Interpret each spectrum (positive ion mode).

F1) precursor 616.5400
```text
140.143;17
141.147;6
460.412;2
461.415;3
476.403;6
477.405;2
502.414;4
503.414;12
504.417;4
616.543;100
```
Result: Reads as inorganic or metal-containing ion. A better scan would help confirm this. Observed at 20.8 min.

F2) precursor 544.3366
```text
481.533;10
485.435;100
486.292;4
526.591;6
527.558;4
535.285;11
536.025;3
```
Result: The ion is C26H52NNaO7P+. A better scan would help confirm this. Much of the strong signal is not assigned to this ion. Observed at 20.7 min.

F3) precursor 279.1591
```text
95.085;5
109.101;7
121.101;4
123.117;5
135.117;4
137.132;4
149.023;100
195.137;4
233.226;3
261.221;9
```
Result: Ion C16H23O4+, likely [M+H]+ of C16H22O4; structure open. Observed at 20.7 min.
Peak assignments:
- 95.085 C7H11+
- 109.101 C8H13+
- 123.117 C9H15+
- 135.117 C10H15+
- 149.023 C8H5O3+
Ranked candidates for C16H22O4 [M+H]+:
- 30% Dibutyl phthalate, CCCCOC(=O)c1ccccc1C(=O)OCCCC
- 7% Diisobutyl phthalate, CC(C)COC(=O)c1ccccc1C(=O)OCC(C)C
- 5% MEHP, CCCCC(CC)COC(=O)c1ccccc1C(=O)O
- 58% none of these

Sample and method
Species: Homo sapiens
Instrument: LTQ Orbitrap Velos
Study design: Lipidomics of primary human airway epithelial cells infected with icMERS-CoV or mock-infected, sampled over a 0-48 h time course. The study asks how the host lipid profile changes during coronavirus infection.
Run details: time: 36 h; treatment: mock infection; method: lipidomics LC-MS/MS positive mode, HSS T3 column, LTQ Orbitrap Velos; material: primary human airway epithelial cells
Project: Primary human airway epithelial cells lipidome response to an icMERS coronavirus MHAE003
